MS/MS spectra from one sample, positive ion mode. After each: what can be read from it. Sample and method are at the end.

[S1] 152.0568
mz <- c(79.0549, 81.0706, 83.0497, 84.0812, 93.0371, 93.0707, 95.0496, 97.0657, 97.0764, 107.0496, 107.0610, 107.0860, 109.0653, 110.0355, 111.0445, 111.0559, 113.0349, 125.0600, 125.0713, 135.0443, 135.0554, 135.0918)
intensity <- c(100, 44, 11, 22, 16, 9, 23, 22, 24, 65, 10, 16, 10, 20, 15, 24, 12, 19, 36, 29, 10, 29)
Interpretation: Best ion formula, uncertain: C5H6N5O+. Much of the strong signal is not assigned to this ion. tR 3.3 min.

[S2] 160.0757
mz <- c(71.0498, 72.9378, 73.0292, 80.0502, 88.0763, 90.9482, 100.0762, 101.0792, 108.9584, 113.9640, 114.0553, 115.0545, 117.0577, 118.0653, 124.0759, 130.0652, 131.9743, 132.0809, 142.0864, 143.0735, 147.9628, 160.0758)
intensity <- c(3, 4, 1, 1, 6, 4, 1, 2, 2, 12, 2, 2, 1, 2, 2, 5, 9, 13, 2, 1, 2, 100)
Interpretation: Likely formula C10H9NO ([M+H]+, ion C10H10NO+). tR 3.1 min.

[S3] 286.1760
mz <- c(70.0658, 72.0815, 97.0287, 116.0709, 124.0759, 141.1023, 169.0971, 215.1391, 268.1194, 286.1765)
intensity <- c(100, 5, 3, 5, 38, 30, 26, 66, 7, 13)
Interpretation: Tentatively Ala-Pro-Val, CC(N)C(=O)N1CCCC1C(=O)NC(C(=O)O)C(C)C or a related isomer (C13H23N3O4, [M+H]+). Likely class: Carboxylic acids and derivatives. tR 3.0 min.
Possible structures for C13H23N3O4 [M+H]+ (probability): Ala-Pro-Val, CC(N)C(=O)N1CCCC1C(=O)NC(C(=O)O)C(C)C 65%; something else 35%

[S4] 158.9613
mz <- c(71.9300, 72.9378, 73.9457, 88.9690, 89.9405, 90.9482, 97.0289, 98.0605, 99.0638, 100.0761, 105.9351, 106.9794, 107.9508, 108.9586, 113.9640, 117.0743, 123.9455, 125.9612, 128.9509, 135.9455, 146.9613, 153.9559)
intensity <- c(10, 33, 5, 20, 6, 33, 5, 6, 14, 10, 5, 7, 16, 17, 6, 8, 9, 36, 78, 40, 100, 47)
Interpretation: Reads as inorganic or metal-containing ion. tR 3.0 min.

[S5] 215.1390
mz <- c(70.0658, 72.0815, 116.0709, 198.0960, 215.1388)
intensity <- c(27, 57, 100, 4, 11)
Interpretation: Likely Valylproline, CC(C)C(N)C(=O)N1CCCC1C(=O)O or a close isomer (C10H18N2O3, [M+H]+). Likely class: Carboxylic acids and derivatives. tR 3.2 min.
Possible structures for C10H18N2O3 [M+H]+ (probability): Valylproline, CC(C)C(N)C(=O)N1CCCC1C(=O)O 76%; something else 24%

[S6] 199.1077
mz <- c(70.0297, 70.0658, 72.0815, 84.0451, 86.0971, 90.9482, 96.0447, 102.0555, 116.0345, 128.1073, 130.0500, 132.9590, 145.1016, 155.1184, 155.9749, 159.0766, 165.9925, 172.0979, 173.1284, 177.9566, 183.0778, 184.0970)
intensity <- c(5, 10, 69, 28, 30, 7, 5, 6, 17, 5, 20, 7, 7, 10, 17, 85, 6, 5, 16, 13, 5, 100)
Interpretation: Composition C9H15N2O3+; not identified further. tR 2.8 min.

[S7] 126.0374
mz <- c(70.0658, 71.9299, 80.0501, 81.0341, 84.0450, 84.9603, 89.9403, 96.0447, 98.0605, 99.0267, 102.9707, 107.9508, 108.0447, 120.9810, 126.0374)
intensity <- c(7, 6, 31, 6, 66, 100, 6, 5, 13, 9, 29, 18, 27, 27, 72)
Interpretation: Small ions: 80.0501 C5H6N+. tR 3.4 min.

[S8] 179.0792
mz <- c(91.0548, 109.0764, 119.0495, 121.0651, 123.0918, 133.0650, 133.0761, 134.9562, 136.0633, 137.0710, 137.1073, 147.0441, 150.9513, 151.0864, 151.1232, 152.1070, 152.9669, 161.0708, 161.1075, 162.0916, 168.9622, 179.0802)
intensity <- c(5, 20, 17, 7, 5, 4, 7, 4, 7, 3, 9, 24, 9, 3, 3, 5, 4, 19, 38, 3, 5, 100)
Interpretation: Best ion formula, uncertain: C7H12N2NaO2+. This ion alone may not settle the call. tR 3.3 min.

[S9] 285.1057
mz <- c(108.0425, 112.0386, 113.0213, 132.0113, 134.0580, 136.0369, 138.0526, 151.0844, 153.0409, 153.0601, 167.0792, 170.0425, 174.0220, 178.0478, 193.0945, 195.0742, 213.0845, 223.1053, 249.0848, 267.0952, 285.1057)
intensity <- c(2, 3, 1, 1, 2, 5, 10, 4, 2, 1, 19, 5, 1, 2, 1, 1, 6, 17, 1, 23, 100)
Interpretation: Likely formula C10H18N2O6 ([M+Na]+, ion C10H18N2NaO6+). Likely class: Carboxylic acids and derivatives. tR 2.9 min.

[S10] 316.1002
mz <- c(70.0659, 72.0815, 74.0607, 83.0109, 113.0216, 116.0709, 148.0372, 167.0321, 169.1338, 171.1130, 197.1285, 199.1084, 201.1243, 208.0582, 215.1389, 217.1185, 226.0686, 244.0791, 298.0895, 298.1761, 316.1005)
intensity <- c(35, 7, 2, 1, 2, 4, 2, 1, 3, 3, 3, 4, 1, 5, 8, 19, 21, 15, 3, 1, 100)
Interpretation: Likely N-Acetylmuramic Acid, CC(=O)NC1C(O)OC(CO)C(O)C1OC(C)C(=O)O or a close isomer (C11H19NO8, [M+Na]+). Likely class: Organooxygen compounds. tR 3.3 min.
Possible structures for C11H19NO8 [M+Na]+ (probability): N-Acetylmuramic Acid, CC(=O)NC1C(O)OC(CO)C(O)C1OC(C)C(=O)O 61%; CC(=O)NC1C(O)OC(CO)C(O)C1OC(=O)C(C)O 4%; 2-Acetamido-4-O-(1-carboxyethyl)-2-deoxyglucose, CC(=O)NC1C(O)OC(CO)C(OC(C)C(=O)O)C1O 4%; something else 31%

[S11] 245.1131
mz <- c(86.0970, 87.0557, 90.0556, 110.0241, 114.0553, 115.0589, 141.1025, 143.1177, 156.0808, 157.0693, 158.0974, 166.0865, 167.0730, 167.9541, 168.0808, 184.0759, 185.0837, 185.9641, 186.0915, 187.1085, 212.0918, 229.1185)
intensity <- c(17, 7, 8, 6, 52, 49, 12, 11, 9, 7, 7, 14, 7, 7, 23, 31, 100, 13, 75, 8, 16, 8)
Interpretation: Small ions: 141.1025 C7H13N2O+, 114.0553 C5H8NO2+, 86.0970 C5H12N+. tR 2.8 min.

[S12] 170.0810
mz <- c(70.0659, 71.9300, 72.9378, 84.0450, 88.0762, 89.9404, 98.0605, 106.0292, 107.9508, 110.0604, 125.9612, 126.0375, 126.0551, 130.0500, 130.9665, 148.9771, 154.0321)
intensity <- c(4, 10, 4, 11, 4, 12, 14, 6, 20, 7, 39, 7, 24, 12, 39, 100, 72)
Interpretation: Best ion formula, uncertain: C8H12NO3+. Much of the strong signal is not assigned to this ion. tR 3.4 min.

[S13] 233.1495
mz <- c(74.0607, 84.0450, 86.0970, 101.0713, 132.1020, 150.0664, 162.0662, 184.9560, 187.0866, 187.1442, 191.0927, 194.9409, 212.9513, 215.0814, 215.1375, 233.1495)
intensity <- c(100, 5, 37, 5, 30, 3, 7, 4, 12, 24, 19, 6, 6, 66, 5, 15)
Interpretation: Likely formula C10H20N2O4 ([M+H]+, ion C10H21N2O4+). Likely class: Carboxylic acids and derivatives. tR 3.0 min.
Possible structures for C10H20N2O4 [M+H]+ (probability): Threonylleucine, CC(C)CC(NC(=O)C(N)C(C)O)C(=O)O 30%; Thr-Ile, CCC(C)C(NC(=O)C(N)C(C)O)C(=O)O 10%; something else 60%

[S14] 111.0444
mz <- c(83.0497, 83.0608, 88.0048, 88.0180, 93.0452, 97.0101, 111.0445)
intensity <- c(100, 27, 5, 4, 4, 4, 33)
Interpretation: Best ion formula, uncertain: C6H7O2+. tR 3.3 min.
Possible structures for C6H6O2 [M+H]+ (probability): Catechol, Oc1ccccc1O 15%; Resorcinol, Oc1cccc(O)c1 5%; methyl (E)-pent-2-en-4-ynoate, C#CC=CC(=O)OC 4%; something else 76%

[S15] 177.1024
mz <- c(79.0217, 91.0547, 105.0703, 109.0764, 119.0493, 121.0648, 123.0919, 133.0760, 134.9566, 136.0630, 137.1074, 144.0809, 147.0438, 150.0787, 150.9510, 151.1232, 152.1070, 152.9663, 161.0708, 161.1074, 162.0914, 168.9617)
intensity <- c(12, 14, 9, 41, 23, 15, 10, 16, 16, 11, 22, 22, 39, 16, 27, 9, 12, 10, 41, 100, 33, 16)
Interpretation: Best ion formula, uncertain: C10H13N2O+. tR 3.3 min.

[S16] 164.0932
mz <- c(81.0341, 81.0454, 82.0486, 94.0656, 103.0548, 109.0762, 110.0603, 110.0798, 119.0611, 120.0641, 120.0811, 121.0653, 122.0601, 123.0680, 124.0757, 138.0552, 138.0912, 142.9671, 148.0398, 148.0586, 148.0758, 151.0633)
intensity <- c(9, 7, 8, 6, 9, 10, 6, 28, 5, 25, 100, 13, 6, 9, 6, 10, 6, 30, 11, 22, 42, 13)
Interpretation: Small ions: 121.0653 C8H9O+, 120.0811 C8H10N+, 109.0762 C6H9N2+. Possible markers: 120.0811 (phenylalanine immonium). tR 3.3 min.

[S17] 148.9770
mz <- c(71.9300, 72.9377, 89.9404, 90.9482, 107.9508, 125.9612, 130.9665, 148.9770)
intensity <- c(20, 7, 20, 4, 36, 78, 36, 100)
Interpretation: Reads as inorganic or metal-containing ion. tR 3.0 min.

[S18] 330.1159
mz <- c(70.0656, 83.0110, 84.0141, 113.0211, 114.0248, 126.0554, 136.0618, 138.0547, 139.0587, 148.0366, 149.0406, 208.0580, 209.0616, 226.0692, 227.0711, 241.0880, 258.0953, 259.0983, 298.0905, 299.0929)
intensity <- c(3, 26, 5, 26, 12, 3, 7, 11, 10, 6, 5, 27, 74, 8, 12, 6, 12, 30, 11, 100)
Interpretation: Likely formula C12H21NO8 ([M+Na]+, ion C12H21NNaO8+). tR 2.9 min.

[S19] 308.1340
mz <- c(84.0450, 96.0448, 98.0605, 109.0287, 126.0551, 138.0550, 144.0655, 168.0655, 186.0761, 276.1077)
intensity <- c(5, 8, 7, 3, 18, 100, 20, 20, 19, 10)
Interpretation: Tentatively COC1OC(CO)C(O)C(OC(C)C(=O)O)C1NC(C)=O or a related isomer (C12H21NO8, [M+H]+). Likely class: Organooxygen compounds. tR 2.9 min.
Possible structures for C12H21NO8 [M+H]+ (probability): COC1OC(CO)C(O)C(OC(C)C(=O)O)C1NC(C)=O 44%; something else 56%

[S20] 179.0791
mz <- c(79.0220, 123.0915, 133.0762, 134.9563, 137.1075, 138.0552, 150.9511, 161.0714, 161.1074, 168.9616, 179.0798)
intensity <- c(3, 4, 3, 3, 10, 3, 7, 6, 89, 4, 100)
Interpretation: No annotation. tR 2.9 min.

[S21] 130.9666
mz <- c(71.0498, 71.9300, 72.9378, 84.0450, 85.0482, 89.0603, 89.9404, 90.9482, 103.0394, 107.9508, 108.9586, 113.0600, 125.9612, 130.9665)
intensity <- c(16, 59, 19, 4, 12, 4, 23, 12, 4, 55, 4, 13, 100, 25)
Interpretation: Reads as inorganic or metal-containing ion. tR 2.9 min.

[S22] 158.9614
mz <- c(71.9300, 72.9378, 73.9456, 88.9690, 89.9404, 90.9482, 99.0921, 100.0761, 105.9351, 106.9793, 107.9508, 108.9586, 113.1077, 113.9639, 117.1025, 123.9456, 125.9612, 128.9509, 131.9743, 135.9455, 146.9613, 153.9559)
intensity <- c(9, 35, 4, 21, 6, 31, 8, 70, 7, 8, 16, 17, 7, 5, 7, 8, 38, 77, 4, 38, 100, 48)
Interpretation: Reads as inorganic or metal-containing ion. tR 3.3 min.

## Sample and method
Instrument: Q Exactive
Medium: modified maltose-yeast extract-malt extract agar
Run type: medium control
Dataset: Metabolomics of plant pathogen Streptomyces sp. 11-1-2
